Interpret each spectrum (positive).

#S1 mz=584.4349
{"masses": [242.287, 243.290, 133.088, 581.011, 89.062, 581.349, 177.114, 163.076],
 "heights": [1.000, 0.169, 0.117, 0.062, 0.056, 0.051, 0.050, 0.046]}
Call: By mass alone: 89.062 C4H9O2+. Ranked ion formulas (unconfirmed): C36H58NO5+ (58% of fragment height). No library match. Observed at 6.8 min.

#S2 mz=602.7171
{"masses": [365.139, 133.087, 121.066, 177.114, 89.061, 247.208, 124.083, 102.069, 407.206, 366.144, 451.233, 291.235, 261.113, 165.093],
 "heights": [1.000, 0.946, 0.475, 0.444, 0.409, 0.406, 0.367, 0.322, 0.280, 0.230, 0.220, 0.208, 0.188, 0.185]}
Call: By mass alone: 89.061 C4H9O2+. Commonly read as 89.061 (polyethylene glycol unit), though other structures fit. Formula: undetermined. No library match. Observed at 6.9 min.

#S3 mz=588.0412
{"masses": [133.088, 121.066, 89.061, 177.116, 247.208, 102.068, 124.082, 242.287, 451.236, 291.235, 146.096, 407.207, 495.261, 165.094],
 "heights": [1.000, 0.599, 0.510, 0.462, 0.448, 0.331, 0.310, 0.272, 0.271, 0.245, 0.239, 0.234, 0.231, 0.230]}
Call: By mass alone: 89.061 C4H9O2+. Commonly read as 89.061 (polyethylene glycol unit), though other structures fit. Formula: undetermined. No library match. Observed at 6.9 min.

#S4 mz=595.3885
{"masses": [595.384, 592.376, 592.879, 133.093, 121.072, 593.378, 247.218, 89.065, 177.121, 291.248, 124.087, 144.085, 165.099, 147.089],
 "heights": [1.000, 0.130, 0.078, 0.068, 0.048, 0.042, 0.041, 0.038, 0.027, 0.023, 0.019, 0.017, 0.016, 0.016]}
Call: Best ion formula, uncertain: C31H56NaO9+. A better scan would help confirm this. Observed at 7.0 min.

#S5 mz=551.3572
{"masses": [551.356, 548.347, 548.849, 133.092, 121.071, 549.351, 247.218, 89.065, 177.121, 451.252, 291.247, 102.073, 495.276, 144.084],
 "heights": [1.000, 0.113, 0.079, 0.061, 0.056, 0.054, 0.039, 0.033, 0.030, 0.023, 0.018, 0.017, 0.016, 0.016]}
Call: Best ion formula, uncertain: C29H52NaO8+. This ion alone may not settle the call. Observed at 7.1 min.

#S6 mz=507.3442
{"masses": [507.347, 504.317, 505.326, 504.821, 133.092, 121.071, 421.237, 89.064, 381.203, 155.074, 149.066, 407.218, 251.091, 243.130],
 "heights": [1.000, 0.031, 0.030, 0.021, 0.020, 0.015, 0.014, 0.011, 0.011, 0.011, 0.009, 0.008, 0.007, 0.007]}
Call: Best ion formula, uncertain: C26H52O7P+. This ion alone may not settle the call. Observed at 7.1 min.

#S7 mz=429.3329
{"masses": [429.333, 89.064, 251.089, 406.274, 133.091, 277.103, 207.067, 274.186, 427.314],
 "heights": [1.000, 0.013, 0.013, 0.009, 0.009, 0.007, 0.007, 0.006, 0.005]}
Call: Best ion formula, uncertain: C23H45N2O5+. This ion alone may not settle the call. Observed at 7.3 min.

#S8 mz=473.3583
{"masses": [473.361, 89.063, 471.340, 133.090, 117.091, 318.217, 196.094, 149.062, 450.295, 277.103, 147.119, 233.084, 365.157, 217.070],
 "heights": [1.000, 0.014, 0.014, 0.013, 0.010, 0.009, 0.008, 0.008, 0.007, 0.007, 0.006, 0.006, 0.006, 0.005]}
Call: Best ion formula, uncertain: C30H49O4+. A better scan would help confirm this. Observed at 7.4 min.

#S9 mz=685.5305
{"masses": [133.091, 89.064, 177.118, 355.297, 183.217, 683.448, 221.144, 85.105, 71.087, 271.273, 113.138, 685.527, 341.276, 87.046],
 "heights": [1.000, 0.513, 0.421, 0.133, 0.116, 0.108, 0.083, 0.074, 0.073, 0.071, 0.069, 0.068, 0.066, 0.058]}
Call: By mass alone: 87.046 C4H7O2+, 71.087 C5H11+. Formula: undetermined. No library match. Observed at 7.4 min.

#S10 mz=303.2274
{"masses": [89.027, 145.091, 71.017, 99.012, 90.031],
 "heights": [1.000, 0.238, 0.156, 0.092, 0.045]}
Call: Ranked ion formulas (unconfirmed): C15H31N2O4+ (48% of fragment height). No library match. Observed at 7.4 min.

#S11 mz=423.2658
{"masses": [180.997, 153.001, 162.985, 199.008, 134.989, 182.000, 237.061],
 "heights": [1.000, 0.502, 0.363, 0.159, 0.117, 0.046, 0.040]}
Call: Ranked ion formulas (unconfirmed): C23H39N2O3S+ (92% of fragment height). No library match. Observed at 7.5 min.

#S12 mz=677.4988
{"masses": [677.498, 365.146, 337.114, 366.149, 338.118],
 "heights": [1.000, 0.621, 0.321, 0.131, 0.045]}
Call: Best ion formula, uncertain: C38H70NaO8+. This ion alone may not settle the call. Observed at 7.9 min.

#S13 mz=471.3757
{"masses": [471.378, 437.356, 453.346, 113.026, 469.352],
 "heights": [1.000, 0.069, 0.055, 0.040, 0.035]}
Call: Best ion formula, uncertain: C29H52NaO3+. This ion alone may not settle the call. Observed at 7.9 min.

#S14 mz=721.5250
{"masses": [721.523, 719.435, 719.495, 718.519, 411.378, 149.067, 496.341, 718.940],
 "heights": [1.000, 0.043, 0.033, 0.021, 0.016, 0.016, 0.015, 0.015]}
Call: Best ion formula, uncertain: C40H74NaO9+. This ion alone may not settle the call. Observed at 8.0 min.

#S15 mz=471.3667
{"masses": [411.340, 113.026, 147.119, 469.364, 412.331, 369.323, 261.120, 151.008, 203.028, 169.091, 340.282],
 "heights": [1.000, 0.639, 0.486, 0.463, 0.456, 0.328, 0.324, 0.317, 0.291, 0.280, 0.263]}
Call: Best ion formula, uncertain: C27H51O6+. A better scan would help confirm this. Observed at 8.0 min.

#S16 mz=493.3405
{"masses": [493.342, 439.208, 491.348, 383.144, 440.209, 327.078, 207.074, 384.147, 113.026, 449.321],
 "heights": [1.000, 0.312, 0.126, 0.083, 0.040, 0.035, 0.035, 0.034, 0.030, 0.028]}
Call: Best ion formula, uncertain: C29H46N2NaO3+. This ion alone may not settle the call. Observed at 8.0 min.

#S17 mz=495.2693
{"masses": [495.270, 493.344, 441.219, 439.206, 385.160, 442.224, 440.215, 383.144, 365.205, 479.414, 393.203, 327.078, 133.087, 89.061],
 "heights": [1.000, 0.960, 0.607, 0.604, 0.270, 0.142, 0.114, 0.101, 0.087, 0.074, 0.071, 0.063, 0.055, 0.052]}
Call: Ion C30H40O4P+, likely [M+H]+ of C30H39O4P; structure open. A better scan would help confirm this. Observed at 8.1 min.
Peak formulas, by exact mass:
495.270 C30H40O4P+ precursor
441.219 C26H34O4P+ (loss of C4H6)
439.206 C26H32O4P+ (loss of C4H8)
385.160 C22H26O4P+
383.144 C22H24O4P+
327.078 C18H16O4P+
Chance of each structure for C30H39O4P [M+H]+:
tris(4-tert-butylphenyl) phosphate, CC(C)(C)c1ccc(OP(=O)(Oc2ccc(C(C)(C)C)cc2)Oc2ccc(C(C)(C)C)cc2)cc1, p=0.33
tris[4-(2-methylpropyl)phenyl] phosphate, CC(C)Cc1ccc(OP(=O)(Oc2ccc(CC(C)C)cc2)Oc2ccc(CC(C)C)cc2)cc1, p=0.10
something else, p=0.57

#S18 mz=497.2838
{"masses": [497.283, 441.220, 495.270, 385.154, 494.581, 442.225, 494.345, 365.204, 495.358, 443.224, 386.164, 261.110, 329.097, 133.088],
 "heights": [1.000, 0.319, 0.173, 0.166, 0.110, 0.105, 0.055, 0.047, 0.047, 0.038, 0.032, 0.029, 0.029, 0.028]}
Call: Tentatively bis(2,4-ditert-butylphenyl) hydrogen phosphate, CC(C)(C)c1ccc(OP(=O)(O)Oc2ccc(C(C)(C)C)cc2C(C)(C)C)c(C(C)(C)C)c1 (C28H43O4P, [M+Na]+). Likely class: Organic phosphoric acids and derivatives. This ion alone may not settle the call. Observed at 8.1 min.
Peak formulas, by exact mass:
497.283 C28H43NaO4P+ precursor
441.220 C24H35NaO4P+ (loss of C4H8)
385.154 C20H27NaO4P+

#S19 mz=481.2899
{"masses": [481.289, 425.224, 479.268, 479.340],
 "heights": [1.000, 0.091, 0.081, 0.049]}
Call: Best ion formula, uncertain: C32H37N2O2+. A better scan would help confirm this. Observed at 8.2 min.

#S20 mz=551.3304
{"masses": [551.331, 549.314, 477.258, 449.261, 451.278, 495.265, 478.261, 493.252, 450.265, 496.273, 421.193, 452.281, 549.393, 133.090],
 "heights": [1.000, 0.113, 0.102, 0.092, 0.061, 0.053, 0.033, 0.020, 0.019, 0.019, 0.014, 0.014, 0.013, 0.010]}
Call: Best ion formula, uncertain: C33H44FN2O4+. A better scan would help confirm this. Observed at 8.4 min.
Peak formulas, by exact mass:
551.331 C33H44FN2O4+ precursor
495.265 C29H36FN2O4+ (loss of C4H8)
493.252 C29H34FN2O4+ (loss of C4H10)
477.258 C29H34FN2O3+ (loss of C4H10O)
421.193 C25H26FN2O3+
Chance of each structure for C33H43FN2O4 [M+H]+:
Cc1nc2c(cc(C3CCC(C)(C)CC3)n2C)c(-c2cc(F)c3c(c2C)CCCO3)c1C(OC(C)(C)C)C(=O)O, p=0.27
something else, p=0.73

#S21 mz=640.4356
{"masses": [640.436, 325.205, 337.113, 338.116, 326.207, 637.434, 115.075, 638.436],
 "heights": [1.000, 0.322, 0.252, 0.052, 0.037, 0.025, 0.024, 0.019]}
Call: Ranked ion formulas (unconfirmed): C35H63NO7P+ (85% of fragment height). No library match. Observed at 8.7 min.

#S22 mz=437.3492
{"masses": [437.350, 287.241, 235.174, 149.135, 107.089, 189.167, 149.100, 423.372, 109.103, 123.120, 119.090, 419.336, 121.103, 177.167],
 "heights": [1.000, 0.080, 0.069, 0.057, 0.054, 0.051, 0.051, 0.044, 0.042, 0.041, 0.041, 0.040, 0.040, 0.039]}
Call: Mass differences fit H2O to 419.336. By mass alone: 149.135 C11H17+, 121.103 C9H13+, 109.103 C8H13+. Formula: undetermined. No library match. Observed at 8.9 min.

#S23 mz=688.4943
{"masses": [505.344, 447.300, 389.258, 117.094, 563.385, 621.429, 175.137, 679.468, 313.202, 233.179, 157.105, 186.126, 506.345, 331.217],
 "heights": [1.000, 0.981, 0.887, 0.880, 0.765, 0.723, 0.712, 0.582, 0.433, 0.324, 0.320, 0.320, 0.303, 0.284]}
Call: Best ion formula, uncertain: C37H70NO10+. This ion alone may not settle the call. Observed at 9.0 min.
Peak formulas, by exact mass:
563.385 C29H55O10+
505.344 C26H49O9+
447.300 C23H43O8+
389.258 C20H37O7+
313.202 C17H29O5+
186.126 C13H16N+

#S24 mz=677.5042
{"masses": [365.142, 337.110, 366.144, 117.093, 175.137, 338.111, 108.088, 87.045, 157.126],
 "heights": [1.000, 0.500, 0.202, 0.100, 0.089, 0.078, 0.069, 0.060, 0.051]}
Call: Best ion formula, uncertain: C37H70N2NaO7+. A better scan would help confirm this. Observed at 9.0 min.

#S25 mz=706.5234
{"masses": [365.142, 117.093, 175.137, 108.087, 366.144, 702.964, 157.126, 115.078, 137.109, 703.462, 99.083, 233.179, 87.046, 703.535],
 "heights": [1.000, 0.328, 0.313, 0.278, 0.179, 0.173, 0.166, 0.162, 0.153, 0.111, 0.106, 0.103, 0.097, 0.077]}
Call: By mass alone: 137.109 C8H13N2+, 87.046 C4H7O2+. Formula: undetermined. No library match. Observed at 9.2 min.

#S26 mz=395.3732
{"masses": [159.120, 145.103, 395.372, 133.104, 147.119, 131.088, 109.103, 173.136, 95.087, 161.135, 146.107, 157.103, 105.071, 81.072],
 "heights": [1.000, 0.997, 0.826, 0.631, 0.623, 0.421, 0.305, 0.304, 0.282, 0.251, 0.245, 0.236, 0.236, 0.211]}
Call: By mass alone: 95.087 C7H11+, 81.072 C6H9+. Formula: undetermined. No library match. Observed at 9.2 min.

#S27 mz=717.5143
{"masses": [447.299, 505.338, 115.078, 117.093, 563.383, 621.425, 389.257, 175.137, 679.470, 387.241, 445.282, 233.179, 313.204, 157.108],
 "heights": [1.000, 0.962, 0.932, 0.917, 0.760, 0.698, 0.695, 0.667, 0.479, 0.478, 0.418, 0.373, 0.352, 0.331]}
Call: Formula: undetermined. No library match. Observed at 9.3 min.

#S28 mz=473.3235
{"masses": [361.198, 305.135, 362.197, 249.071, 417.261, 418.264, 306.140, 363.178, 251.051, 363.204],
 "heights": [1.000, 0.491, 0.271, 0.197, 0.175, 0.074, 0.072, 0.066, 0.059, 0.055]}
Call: Best ion formula, uncertain: C29H46O3P+. A better scan would help confirm this. Some main peaks are unassigned, so the spectrum may be mixed. Observed at 9.3 min.

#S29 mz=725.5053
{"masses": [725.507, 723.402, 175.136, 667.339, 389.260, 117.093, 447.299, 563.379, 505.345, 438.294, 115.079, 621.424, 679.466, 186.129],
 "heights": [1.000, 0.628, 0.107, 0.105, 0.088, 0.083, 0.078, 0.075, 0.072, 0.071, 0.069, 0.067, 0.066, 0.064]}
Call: Mass differences fit C2H6O to 679.466. By mass alone: 117.093 C6H13O2+. Formula: undetermined. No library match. Observed at 9.3 min.

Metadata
Organism: Homo sapiens
Mass spectrometer: maXis
Study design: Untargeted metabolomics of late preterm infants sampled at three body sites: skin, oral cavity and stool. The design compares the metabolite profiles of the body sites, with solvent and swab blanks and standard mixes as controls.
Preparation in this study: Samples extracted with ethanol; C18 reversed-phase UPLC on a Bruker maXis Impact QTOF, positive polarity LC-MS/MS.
Clinical group: healthy late preterm infant
Method: C18 RP-UPLC maXis Impact positive mode
Material: skin swab
Repository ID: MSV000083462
